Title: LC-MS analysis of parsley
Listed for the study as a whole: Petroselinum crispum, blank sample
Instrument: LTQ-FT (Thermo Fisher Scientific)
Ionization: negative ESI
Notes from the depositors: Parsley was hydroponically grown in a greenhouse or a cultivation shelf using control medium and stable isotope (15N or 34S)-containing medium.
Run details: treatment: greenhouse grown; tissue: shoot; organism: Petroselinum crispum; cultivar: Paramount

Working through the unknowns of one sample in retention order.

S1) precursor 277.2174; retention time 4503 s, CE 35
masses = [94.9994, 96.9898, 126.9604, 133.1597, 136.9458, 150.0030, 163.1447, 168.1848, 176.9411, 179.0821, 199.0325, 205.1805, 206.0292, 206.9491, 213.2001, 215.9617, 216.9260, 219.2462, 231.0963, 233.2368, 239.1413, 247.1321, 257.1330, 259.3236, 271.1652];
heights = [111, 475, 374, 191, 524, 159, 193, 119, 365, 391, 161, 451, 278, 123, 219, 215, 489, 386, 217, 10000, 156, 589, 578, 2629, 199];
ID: Ion formula probably C18H29O2-. Much of the strong signal is not assigned to this ion.

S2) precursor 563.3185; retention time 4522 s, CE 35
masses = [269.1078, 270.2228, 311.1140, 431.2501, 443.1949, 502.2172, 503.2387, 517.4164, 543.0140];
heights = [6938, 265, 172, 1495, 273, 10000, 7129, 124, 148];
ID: Ion formula probably C27H49NO9P-. What was isolated is the M+1 isotope of that ion. The spectrum may be mixed.

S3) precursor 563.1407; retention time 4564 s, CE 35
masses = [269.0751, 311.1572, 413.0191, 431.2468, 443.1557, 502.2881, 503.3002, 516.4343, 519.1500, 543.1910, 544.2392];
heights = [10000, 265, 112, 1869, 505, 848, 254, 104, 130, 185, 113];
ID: Ion formula probably C26H27O14-. A better scan would help confirm this. Much of the strong signal is not assigned to this ion.

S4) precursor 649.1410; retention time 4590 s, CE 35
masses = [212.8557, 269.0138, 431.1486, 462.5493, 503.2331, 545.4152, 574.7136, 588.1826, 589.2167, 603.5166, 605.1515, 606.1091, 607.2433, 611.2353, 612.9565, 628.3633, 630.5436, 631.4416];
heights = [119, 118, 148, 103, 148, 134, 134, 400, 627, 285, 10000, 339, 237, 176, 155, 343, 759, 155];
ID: Neutral losses: CO2 to 605.1515. Formula candidates: C29H29O17- 0.60. If right, neutral C29H30O17, [M-H]-. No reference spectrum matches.

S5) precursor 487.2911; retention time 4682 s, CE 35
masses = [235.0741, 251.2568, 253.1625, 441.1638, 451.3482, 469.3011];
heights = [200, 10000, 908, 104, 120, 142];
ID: Ion formula probably C25H43O9-. A better scan would help confirm this. Much of the strong signal is not assigned to this ion.

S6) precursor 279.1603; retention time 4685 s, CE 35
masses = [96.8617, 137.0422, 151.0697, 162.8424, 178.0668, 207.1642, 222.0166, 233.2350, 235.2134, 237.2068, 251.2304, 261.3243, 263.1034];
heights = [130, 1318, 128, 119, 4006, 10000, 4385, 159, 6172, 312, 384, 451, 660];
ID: Ion formula probably C16H23O4-. A better scan would help confirm this. Much of the strong signal is not assigned to this ion.

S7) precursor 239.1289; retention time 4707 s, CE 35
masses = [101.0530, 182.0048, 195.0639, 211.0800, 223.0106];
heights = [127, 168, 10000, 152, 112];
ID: Ion formula probably C13H19O4-. Much of the strong signal is not assigned to this ion.

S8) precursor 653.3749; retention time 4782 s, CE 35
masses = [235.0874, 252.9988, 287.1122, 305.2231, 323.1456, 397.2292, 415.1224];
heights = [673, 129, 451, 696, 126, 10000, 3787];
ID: Formula candidates: C25H58N4O13P- 0.31. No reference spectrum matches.

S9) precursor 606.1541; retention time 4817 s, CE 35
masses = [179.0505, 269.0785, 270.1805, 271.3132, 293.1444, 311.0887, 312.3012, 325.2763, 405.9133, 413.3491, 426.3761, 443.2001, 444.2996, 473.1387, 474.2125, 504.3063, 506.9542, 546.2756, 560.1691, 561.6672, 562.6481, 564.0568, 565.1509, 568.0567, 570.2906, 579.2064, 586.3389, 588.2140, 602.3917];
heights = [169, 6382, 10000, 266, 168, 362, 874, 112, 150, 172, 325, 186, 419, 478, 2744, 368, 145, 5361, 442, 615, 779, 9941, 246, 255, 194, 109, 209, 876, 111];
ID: Ion formula probably C28H29O15-. What was isolated is the M+1 isotope of that ion.

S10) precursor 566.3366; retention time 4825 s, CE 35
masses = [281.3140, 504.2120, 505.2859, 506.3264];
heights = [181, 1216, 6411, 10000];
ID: Ion formula probably C27H51NO9P-. What was isolated is the M+2 isotope of that ion. Confidence 0.51.

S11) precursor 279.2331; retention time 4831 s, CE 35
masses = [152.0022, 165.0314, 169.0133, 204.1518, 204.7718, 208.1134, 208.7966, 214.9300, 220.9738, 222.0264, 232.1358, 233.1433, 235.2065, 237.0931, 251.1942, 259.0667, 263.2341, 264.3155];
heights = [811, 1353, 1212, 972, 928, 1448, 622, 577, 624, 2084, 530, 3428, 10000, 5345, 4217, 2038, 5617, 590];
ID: Ion formula probably C18H31O2-. Much of the strong signal is not assigned to this ion.

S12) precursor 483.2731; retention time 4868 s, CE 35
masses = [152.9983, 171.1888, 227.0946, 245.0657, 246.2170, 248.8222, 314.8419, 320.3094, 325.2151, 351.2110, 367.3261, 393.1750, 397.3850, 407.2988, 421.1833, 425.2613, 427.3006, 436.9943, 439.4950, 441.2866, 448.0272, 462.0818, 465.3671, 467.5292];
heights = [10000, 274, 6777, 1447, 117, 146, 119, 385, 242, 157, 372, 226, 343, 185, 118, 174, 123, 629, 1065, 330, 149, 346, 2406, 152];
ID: Ion formula probably C22H44O9P-. Much of the strong signal is not assigned to this ion.

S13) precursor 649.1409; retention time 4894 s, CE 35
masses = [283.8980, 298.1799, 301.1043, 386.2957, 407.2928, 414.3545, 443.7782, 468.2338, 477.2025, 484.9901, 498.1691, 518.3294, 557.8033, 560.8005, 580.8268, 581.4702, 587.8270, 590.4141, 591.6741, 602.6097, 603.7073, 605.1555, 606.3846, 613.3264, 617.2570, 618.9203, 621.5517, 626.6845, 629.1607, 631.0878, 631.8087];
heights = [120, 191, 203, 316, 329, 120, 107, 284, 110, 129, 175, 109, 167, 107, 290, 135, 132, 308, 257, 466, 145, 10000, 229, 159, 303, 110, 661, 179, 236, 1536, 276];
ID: Ion formula probably C29H29O17-.

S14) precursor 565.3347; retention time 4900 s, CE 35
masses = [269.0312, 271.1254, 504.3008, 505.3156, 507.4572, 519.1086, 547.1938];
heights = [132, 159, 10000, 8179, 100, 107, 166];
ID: Ion formula probably C27H51NO9P-. What was isolated is the M+1 isotope of that ion.

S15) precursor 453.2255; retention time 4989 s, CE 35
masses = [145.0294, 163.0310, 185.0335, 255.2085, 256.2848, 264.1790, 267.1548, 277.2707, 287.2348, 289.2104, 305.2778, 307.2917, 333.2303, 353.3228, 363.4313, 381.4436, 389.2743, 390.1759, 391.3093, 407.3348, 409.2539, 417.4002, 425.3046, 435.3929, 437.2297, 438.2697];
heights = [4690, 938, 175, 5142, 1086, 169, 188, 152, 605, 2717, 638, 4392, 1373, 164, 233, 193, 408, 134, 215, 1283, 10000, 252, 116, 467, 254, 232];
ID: Ion formula probably C25H34NaO6-. Another ion of the same compound would help confirm this. Much of the strong signal is not assigned to this ion.
